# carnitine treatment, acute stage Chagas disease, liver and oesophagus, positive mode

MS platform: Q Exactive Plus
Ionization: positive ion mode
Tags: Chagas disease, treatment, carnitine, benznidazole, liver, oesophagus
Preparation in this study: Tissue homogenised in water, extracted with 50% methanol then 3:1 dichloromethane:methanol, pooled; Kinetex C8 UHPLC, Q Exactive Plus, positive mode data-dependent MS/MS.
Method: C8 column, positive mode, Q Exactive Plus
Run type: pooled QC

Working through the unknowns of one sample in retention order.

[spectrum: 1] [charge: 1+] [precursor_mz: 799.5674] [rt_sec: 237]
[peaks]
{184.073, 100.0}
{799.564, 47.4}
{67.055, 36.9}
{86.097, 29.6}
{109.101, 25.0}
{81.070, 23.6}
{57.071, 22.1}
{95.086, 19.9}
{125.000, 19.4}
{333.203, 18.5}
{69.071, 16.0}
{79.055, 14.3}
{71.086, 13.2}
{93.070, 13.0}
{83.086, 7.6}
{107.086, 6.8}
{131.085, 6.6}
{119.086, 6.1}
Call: Small ions: 131.085 C10H11+, 119.086 C9H11+, 109.101 C8H13+, 107.086 C8H11+, 95.086 C7H11+, 93.070 C7H9+, 86.097 C5H12N+, 83.086 C6H11+, 81.070 C6H9+, 79.055 C6H7+, 71.086 C5H11+, 69.071 C5H9+, 67.055 C5H7+, 57.071 C4H9+.

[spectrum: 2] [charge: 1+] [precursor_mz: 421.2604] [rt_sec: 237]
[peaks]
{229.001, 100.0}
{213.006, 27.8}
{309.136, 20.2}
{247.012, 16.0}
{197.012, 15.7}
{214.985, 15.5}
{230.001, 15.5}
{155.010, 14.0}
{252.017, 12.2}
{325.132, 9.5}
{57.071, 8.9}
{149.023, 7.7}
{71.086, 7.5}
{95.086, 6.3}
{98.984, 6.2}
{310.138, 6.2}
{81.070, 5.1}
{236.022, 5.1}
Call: Small ions: 95.086 C7H11+, 81.070 C6H9+, 71.086 C5H11+, 57.071 C4H9+.

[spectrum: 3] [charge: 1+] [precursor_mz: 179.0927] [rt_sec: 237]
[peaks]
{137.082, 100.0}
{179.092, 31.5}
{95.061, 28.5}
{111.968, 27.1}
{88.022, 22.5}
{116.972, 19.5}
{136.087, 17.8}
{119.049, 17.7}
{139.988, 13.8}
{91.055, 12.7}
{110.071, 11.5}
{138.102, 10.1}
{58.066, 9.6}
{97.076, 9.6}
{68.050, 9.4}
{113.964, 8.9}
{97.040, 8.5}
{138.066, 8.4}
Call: Ion C8H11N4O+, likely [M+H]+ of C8H10N4O; structure open. (p = 0.80).
Assigned peaks: 58.066 C3H8N+; 68.050 C4H6N+; 95.061 C5H7N2+ (C3H4N2O lost); 97.040 C4H5N2O+ (C4H6N2 lost); 97.076 C5H9N2+ (C3H2N2O lost); 110.071 C5H8N3+ (C3H3NO lost); 136.087 C7H10N3+ (HNCO lost); 137.082 C6H9N4+ (C2H2O lost); 138.066 C6H8N3O+ (C2H3N lost); 179.092 precursor

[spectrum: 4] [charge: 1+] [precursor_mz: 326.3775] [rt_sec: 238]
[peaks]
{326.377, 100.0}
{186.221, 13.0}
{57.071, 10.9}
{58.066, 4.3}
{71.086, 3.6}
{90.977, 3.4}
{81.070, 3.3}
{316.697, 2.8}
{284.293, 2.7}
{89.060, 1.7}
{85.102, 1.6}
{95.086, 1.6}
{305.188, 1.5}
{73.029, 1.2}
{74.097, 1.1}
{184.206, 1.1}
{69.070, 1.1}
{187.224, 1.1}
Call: Likely Didecyl-dimethylammonium, CCCCCCCCCC[N+](C)(C)CCCCCCCCCC or a close isomer (C22H48N, [M]+). Class: Organonitrogen compounds. (p = 0.89).
Chance of each structure for C22H48N [M]+: 0.89 Didecyl-dimethylammonium, CCCCCCCCCC[N+](C)(C)CCCCCCCCCC; 0.11 none of these
Assigned peaks: 57.071 C4H9+; 58.066 C3H8N+; 69.070 C5H9+; 71.086 C5H11+; 74.097 C4H12N+; 85.102 C6H13+; 184.206 C12H26N+; 186.221 C12H28N+; 326.377 precursor

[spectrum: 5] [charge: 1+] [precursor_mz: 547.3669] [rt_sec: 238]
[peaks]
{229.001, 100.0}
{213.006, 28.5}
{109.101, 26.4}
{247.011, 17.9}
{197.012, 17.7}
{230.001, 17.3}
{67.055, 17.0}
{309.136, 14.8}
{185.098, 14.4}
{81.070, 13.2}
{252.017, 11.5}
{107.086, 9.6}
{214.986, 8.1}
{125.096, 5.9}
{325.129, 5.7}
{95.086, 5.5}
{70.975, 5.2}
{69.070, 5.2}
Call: Small ions: 109.101 C8H13+, 107.086 C8H11+, 95.086 C7H11+, 81.070 C6H9+, 69.070 C5H9+, 67.055 C5H7+.

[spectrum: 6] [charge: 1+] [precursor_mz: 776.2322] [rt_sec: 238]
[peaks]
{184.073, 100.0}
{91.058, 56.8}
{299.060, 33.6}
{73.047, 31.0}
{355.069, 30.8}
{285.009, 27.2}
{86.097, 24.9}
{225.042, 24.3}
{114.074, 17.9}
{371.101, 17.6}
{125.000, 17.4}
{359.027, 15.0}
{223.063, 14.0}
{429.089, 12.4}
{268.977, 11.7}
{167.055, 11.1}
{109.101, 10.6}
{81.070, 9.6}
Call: Likely siloxane background ion. (p = 0.95)

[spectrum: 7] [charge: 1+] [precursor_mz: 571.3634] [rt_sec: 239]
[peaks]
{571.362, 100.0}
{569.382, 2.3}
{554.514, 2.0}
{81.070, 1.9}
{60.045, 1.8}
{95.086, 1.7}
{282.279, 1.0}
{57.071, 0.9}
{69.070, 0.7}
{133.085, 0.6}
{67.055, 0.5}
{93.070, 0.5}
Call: Small ions: 95.086 C7H11+, 93.070 C7H9+, 81.070 C6H9+, 69.070 C5H9+, 67.055 C5H7+, 60.045 C2H6NO+, 57.071 C4H9+.

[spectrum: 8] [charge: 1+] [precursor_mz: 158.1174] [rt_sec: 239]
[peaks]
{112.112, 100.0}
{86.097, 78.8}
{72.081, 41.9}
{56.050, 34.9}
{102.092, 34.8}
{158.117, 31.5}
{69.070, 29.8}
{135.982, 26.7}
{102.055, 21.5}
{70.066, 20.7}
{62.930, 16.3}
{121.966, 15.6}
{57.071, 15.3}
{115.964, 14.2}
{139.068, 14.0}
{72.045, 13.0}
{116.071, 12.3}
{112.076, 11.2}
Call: Ion C8H16NO2+, likely [M+H]+ of C8H15NO2; structure open. (p = 0.83).
Chance of each structure for C8H15NO2 [M+H]+: 0.12 2-(ethenylamino)-4-methylpentanoic acid, C=CNC(CC(C)C)C(=O)O; 0.04 2-methyl-4-(2-methylpropyl)-1,3-oxazolidin-5-one, CC(C)CC1NC(C)OC1=O; 0.84 none of these
Assigned peaks: 56.050 C3H6N+; 57.071 C4H9+; 69.070 C5H9+ (C3H7NO2 lost); 70.066 C4H8N+ (C4H8O2 lost); 72.045 C3H6NO+ (C5H10O lost); 72.081 C4H10N+ (C4H6O2 lost); 86.097 C5H12N+ (C3H4O2 lost); 102.055 C4H8NO2+ (C4H8 lost); 102.092 C5H12NO+ (C3H4O lost); 112.076 C6H10NO+ (C2H6O lost); 112.112 C7H14N+ (CH2O2 lost); 116.071 C5H10NO2+ (C3H6 lost); 158.117 precursor
